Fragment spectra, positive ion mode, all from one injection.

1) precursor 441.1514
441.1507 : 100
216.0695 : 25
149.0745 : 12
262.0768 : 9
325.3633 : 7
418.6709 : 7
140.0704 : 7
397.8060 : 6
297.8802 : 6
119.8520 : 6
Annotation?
Best ion formula, uncertain: C19H30KO9+. Another ion of the same compound would help confirm this. tR 1.5 min.

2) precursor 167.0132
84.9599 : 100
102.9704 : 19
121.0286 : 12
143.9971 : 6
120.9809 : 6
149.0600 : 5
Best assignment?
Likely inorganic or metal-containing ion. Confidence 0.80. tR 1.6 min.

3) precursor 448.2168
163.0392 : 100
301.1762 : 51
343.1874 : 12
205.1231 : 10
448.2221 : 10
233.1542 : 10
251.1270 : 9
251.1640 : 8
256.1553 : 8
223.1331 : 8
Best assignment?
Likely formula C20H30O10 ([M+NH4]+, ion C20H34NO10+). A better scan would help confirm this. Confidence 0.82. tR 1.8 min.
Fragment ions: m/z 448.2221 C20H34NO10+ (precursor); m/z 256.1553 C13H22NO4+ (C7H12O6 lost); m/z 251.1640 C15H23O3+ (C5H11NO7 lost); m/z 251.1270 C14H19O4+ (C6H15NO6 lost); m/z 233.1542 C15H21O2+; m/z 223.1331 C13H19O3+; m/z 205.1231 C13H17O2+; m/z 163.0392 C9H7O3+
Ranked candidates for C20H30O10 [M+NH4]+: OCC1OC(OCC2OC(OCCCc3ccccc3)C(O)C(O)C2O)C(O)C1O 10%; none of these 90%

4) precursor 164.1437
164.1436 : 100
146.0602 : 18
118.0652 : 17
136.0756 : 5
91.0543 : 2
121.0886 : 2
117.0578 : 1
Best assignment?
Best ion formula, uncertain: C11H18N+. tR 1.9 min.

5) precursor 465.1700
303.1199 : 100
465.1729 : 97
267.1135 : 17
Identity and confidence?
Ranked ion formulas (unconfirmed): C22H29N2O7S+ (70% of fragment height). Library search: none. tR 2.0 min.

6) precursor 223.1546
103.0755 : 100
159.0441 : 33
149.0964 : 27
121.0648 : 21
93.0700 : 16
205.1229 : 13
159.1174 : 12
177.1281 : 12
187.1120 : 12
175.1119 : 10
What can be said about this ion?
[M+H]+ of C10H22O5; probably Tetraglyme, COCCOCCOCCOCCOC or a near isomer. Confidence 0.76. tR 2.0 min.
Fragment ions: m/z 121.0648 C8H9O+ (C2H14O4 lost); m/z 103.0755 C5H11O2+ (C5H12O3 lost); m/z 93.0700 C7H9+ (C3H14O5 lost)
Ranked candidates for C10H22O5 [M+H]+: Tetraglyme, COCCOCCOCCOCCOC 49%; none of these 51%

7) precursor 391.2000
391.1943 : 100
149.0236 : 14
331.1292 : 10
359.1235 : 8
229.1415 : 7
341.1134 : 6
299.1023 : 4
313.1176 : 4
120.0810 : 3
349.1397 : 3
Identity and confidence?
Low-mass fragments fit 120.0810 C8H10N+. Formula: undetermined. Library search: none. tR 2.1 min.

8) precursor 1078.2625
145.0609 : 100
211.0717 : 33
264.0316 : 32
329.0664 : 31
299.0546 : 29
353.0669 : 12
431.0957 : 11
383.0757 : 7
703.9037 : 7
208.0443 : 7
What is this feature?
Low-mass fragments fit 145.0609 C5H9N2O3+. Formula: undetermined. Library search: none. tR 2.2 min.

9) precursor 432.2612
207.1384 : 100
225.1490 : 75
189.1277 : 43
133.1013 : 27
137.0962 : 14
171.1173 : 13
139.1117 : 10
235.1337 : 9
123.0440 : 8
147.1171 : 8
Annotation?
Low-mass fragments fit 171.1173 C13H15+, 147.1171 C11H15+, 137.0962 C9H13O+, 133.1013 C10H13+. Ranked ion formulas (unconfirmed): C21H38NO8+ (97% of fragment height). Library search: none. tR 2.3 min.

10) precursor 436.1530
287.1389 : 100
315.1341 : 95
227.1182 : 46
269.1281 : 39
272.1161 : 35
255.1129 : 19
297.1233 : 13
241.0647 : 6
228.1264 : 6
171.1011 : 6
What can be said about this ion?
Ranked ion formulas (unconfirmed): C20H26N3O6S+ (100% of fragment height). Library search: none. tR 2.3 min.

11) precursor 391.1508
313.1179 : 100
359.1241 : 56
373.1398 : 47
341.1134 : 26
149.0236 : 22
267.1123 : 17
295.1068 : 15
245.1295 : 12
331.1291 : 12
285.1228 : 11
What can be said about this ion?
Likely formula C19H22N2O7 ([M+H]+, ion C19H23N2O7+). Confidence 0.86. tR 2.4 min.
Fragment ions: m/z 373.1398 C19H21N2O6+ (H2O lost); m/z 359.1241 C18H19N2O6+ (CH4O lost); m/z 341.1134 C18H17N2O5+ (CH6O2 lost); m/z 331.1291 C17H19N2O5+ (C2H4O2 lost); m/z 313.1179 C17H17N2O4+ (C2H6O3 lost); m/z 295.1068 C17H15N2O3+ (C2H8O4 lost); m/z 285.1228 C16H17N2O3+ (C3H6O4 lost); m/z 267.1123 C16H15N2O2+ (C3H8O5 lost); m/z 245.1295 C14H17N2O2+ (C5H6O5 lost); m/z 149.0236 C8H5O3+
Ranked candidates for C19H22N2O7 [M+H]+: Cc1c(C=O)[nH]c(Cc2[nH]c(C(=O)O)c(C)c2CCC(=O)O)c1CCC(=O)O 16%; none of these 84%

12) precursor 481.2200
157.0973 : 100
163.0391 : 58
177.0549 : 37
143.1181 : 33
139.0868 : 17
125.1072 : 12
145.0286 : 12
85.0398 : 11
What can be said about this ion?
Low-mass fragments fit 157.0973 C7H13N2O2+, 143.1181 C7H15N2O+, 139.0868 C7H11N2O+, 125.1072 C7H13N2+, 85.0398 C3H5N2O+. Ranked ion formulas (unconfirmed): C23H33N2O9+ (100% of fragment height). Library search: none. tR 2.4 min.

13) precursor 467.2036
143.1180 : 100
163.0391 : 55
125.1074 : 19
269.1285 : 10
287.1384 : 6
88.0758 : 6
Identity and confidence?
Best ion formula, uncertain: C22H31N2O9+. Confidence 0.68. tR 2.4 min.
Fragment ions: m/z 287.1384 C16H19N2O3+ (C6H12O6 lost); m/z 269.1285 C16H17N2O2+ (C6H14O7 lost); m/z 163.0391 C9H7O3+; m/z 143.1180 C7H15N2O+; m/z 125.1074 C7H13N2+; m/z 88.0758 C4H10NO+

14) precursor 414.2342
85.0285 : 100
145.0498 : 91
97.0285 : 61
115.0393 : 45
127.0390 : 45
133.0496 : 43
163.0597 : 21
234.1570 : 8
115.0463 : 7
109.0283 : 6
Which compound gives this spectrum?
Tentatively hexyl 6-O-pentopyranosylhexopyranoside, CCCCCCOC1OC(COC2OCC(O)C(O)C2O)C(O)C(O)C1O or a related isomer (C17H32O10, [M+NH4]+). Confidence 0.53. tR 2.5 min.
Fragment ions: m/z 163.0597 C6H11O5+; m/z 145.0498 C6H9O4+; m/z 133.0496 C5H9O4+; m/z 127.0390 C6H7O3+; m/z 115.0393 C5H7O3+; m/z 109.0283 C6H5O2+; m/z 97.0285 C5H5O2+; m/z 85.0285 C4H5O2+
Ranked candidates for C17H32O10 [M+NH4]+: hexyl 6-O-pentopyranosylhexopyranoside, CCCCCCOC1OC(COC2OCC(O)C(O)C2O)C(O)C(O)C1O 42%; 1-Hexanol arabinosylglucoside, CCCCCCOC1OC(COC2OC(CO)C(O)C2O)C(O)C(O)C1O 9%; none of these 49%

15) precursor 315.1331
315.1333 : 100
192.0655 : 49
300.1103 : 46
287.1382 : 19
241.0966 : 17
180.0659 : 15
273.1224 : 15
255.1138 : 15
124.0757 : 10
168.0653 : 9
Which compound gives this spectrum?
Likely metal adduct ion. Confidence 0.64. tR 2.5 min.

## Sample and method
Organism: Cucumis melo
MS platform: q-exactive
Study design: Melon seeds were treated with Bacillus subtilis 3610 or left untreated, and the metabolome of the resulting adult plants was sampled by part (leaf, stem, root) for 3D molecular cartography. The design compares bacterized and control plants within each plant part.
Material: leaf
Treatment: untreated seeds (control)
Time: 45 days plant
Study: Bacterized plants 2 - control and 3610
